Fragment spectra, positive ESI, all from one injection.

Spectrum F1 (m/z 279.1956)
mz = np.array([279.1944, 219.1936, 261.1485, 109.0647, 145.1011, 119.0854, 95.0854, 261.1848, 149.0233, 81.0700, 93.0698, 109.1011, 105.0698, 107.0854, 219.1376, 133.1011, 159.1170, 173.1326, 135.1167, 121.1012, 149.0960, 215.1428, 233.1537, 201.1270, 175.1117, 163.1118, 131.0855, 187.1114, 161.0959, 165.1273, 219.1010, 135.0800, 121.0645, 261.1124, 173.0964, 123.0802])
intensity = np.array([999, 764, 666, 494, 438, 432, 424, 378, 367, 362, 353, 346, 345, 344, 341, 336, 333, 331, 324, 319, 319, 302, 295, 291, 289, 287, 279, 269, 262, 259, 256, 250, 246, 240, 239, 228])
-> Ion formula C17H27O3+; adduct and structure open. It comes off at 7.5 min.
Annotated peaks: 279.1944: precursor; 261.1848: C17H25O2+ loss of H2O; 233.1537: C15H21O2+ loss of C2H6O; 219.1376: C14H19O2+ loss of C3H8O; 215.1428: C15H19O+ loss of C2H8O2; 201.1270: C14H17O+ loss of C3H10O2; 175.1117: C12H15O+; 173.1326: C13H17+; 165.1273: C11H17O+; 163.1118: C11H15O+; 161.0959: C11H13O+; 159.1170: C12H15+; 149.0960: C10H13O+; 145.1011: C11H13+; 135.1167: C10H15+; 131.0855: C10H11+; 121.0645: C8H9O+; 119.0854: C9H11+; 109.1011: C8H13+; 109.0647: C7H9O+; 107.0854: C8H11+; 105.0698: C8H9+; 95.0854: C7H11+; 93.0698: C7H9+; 81.0700: C6H9+

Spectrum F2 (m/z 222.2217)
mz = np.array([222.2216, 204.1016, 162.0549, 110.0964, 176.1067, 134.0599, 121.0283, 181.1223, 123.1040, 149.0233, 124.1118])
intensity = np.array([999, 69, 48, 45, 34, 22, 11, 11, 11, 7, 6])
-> Best ion formula, uncertain: C15H28N+. It comes off at 8.4 min.

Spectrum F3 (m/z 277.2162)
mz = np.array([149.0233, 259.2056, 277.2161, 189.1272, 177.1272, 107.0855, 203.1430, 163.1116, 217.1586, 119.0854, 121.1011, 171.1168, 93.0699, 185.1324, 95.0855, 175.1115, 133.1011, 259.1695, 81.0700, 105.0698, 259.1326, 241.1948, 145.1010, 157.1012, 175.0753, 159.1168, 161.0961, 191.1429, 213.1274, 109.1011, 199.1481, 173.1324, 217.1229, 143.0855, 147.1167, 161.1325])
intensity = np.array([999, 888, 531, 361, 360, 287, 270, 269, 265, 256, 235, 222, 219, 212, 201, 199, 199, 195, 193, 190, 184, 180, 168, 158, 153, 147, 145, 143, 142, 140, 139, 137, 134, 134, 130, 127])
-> Ion formula C18H29O2+; adduct and structure open. It comes off at 9.3 min.
Annotated peaks: 277.2161: precursor; 259.2056: C18H27O+ loss of H2O; 241.1948: C18H25+ loss of 2 H2O; 217.1586: C15H21O+ loss of C3H8O; 203.1430: C14H19O+ loss of C4H10O; 199.1481: C15H19+ loss of C3H10O2; 191.1429: C13H19O+ loss of C5H10O; 189.1272: C13H17O+ loss of C5H12O; 177.1272: C12H17O+; 175.1115: C12H15O+; 173.1324: C13H17+; 163.1116: C11H15O+; 161.1325: C12H17+; 161.0961: C11H13O+; 159.1168: C12H15+; 147.1167: C11H15+; 145.1010: C11H13+; 143.0855: C11H11+; 119.0854: C9H11+; 109.1011: C8H13+; 107.0855: C8H11+; 105.0698: C8H9+; 95.0855: C7H11+; 93.0699: C7H9+; 81.0700: C6H9+

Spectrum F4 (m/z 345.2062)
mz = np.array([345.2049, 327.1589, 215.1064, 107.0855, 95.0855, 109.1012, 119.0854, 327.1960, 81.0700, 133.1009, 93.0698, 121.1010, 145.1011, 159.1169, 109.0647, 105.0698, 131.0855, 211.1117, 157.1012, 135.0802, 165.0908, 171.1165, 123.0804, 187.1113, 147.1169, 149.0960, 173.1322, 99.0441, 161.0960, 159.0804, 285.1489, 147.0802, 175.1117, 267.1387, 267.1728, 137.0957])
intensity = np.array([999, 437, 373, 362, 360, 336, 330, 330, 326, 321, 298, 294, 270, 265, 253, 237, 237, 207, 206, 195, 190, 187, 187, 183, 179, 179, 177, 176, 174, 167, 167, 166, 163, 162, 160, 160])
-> Ion formula C21H29O4+; adduct and structure open. It comes off at 9.5 min.
Annotated peaks: 345.2049: precursor; 327.1960: C21H27O3+ loss of H2O; 285.1489: C18H21O3+ loss of C3H8O; 267.1387: C18H19O2+ loss of C3H10O2; 215.1064: C14H15O2+; 211.1117: C15H15O+; 187.1113: C13H15O+; 175.1117: C12H15O+; 173.1322: C13H17+; 171.1165: C13H15+; 165.0908: C10H13O2+; 161.0960: C11H13O+; 159.1169: C12H15+; 159.0804: C11H11O+; 157.1012: C12H13+; 149.0960: C10H13O+; 147.1169: C11H15+; 147.0802: C10H11O+; 145.1011: C11H13+; 137.0957: C9H13O+; 131.0855: C10H11+; 119.0854: C9H11+; 109.1012: C8H13+; 109.0647: C7H9O+; 107.0855: C8H11+; 105.0698: C8H9+; 99.0441: C5H7O2+; 95.0855: C7H11+; 93.0698: C7H9+; 81.0700: C6H9+

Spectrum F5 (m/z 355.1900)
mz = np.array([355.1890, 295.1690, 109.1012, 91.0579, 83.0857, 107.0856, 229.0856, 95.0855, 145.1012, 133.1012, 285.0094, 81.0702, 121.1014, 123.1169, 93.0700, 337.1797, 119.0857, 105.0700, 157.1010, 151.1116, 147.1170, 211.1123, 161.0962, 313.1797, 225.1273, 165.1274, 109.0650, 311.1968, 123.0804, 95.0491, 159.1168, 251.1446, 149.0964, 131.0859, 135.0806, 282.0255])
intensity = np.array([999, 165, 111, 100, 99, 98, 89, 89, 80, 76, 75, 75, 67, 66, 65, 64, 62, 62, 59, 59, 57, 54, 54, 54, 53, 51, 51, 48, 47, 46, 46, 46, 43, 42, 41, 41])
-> Best ion formula, uncertain: C22H27O4+. It comes off at 9.6 min.
Annotated peaks: 355.1890: precursor; 337.1797: C22H25O3+ loss of H2O; 313.1797: C20H25O3+ loss of C2H2O; 295.1690: C20H23O2+ loss of C2H4O2; 229.0856: C14H13O3+; 225.1273: C16H17O+; 211.1123: C15H15O+; 165.1274: C11H17O+; 161.0962: C11H13O+; 159.1168: C12H15+; 157.1010: C12H13+; 151.1116: C10H15O+; 149.0964: C10H13O+; 147.1170: C11H15+; 145.1012: C11H13+; 131.0859: C10H11+; 123.1169: C9H15+; 119.0857: C9H11+; 109.1012: C8H13+; 109.0650: C7H9O+; 107.0856: C8H11+; 105.0700: C8H9+; 95.0855: C7H11+; 95.0491: C6H7O+; 93.0700: C7H9+; 83.0857: C6H11+; 81.0702: C6H9+

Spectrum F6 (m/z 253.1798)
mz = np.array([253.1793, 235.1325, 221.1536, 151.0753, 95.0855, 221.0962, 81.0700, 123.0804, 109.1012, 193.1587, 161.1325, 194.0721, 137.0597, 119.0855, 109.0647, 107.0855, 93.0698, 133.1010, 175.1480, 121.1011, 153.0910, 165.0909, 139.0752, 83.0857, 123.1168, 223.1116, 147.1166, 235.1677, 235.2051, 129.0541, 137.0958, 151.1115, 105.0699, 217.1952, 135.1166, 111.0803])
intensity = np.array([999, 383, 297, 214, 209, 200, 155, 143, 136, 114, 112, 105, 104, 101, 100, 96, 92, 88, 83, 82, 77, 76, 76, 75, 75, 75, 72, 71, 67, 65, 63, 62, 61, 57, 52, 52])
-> Likely formula C15H24O3 ([M+H]+, ion C15H25O3+). It comes off at 10.3 min.
Annotated peaks: 253.1793: precursor; 221.1536: C14H21O2+ loss of CH4O; 193.1587: C13H21O+ loss of C2H4O2; 175.1480: C13H19+ loss of C2H6O3; 165.0909: C10H13O2+ loss of C5H12O; 161.1325: C12H17+ loss of C3H8O3; 153.0910: C9H13O2+; 151.1115: C10H15O+; 151.0753: C9H11O2+; 147.1166: C11H15+; 139.0752: C8H11O2+; 137.0958: C9H13O+; 137.0597: C8H9O2+; 135.1166: C10H15+; 129.0541: C6H9O3+; 123.1168: C9H15+; 119.0855: C9H11+; 111.0803: C7H11O+; 109.1012: C8H13+; 109.0647: C7H9O+; 107.0855: C8H11+; 105.0699: C8H9+; 95.0855: C7H11+; 93.0698: C7H9+; 83.0857: C6H11+; 81.0700: C6H9+

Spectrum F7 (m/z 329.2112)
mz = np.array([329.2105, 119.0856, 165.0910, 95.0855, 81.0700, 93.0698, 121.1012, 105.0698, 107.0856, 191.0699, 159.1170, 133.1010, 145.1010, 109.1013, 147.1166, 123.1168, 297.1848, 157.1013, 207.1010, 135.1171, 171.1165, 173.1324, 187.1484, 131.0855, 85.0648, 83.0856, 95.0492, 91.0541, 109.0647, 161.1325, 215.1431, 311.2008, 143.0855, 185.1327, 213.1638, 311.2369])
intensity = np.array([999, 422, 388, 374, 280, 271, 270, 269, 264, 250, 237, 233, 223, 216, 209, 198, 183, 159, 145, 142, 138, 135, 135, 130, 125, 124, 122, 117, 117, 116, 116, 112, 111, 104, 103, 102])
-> Best ion formula, uncertain: C19H30NaO3+. It comes off at 10.7 min.
Annotated peaks: 329.2105: precursor; 215.1431: C15H19O+; 213.1638: C16H21+; 207.1010: C12H15O3+; 187.1484: C14H19+; 185.1327: C14H17+; 173.1324: C13H17+; 171.1165: C13H15+; 165.0910: C10H13O2+; 161.1325: C12H17+; 159.1170: C12H15+; 157.1013: C12H13+; 147.1166: C11H15+; 145.1010: C11H13+; 143.0855: C11H11+; 135.1171: C10H15+; 131.0855: C10H11+; 123.1168: C9H15+; 119.0856: C9H11+; 109.1013: C8H13+; 109.0647: C7H9O+; 107.0856: C8H11+; 105.0698: C8H9+; 95.0855: C7H11+; 95.0492: C6H7O+; 93.0698: C7H9+; 91.0541: C7H7+; 85.0648: C5H9O+; 83.0856: C6H11+; 81.0700: C6H9+

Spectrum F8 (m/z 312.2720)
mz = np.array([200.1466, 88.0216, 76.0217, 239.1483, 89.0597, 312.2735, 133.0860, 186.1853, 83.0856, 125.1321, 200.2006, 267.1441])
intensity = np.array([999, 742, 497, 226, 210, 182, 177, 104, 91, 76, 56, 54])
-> Best ion formula, uncertain: C19H38NS+. It comes off at 11.5 min.
Annotated peaks: 312.2735: precursor; 200.1466: C11H22NS+; 125.1321: C9H17+; 88.0216: C3H6NS+; 83.0856: C6H11+; 76.0217: C2H6NS+

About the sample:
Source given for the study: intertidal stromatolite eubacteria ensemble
Mass spectrometer: Q Exactive
Study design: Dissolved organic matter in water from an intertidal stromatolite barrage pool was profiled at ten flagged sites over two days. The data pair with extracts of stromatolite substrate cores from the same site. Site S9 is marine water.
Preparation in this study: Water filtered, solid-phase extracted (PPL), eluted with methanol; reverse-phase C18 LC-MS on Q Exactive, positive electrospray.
This injection: site: S8; setting: stromatolite barrage pool; method: C18 reverse phase, positive ESI, Q Exactive; material: pool water (dissolved organic matter)
Dataset: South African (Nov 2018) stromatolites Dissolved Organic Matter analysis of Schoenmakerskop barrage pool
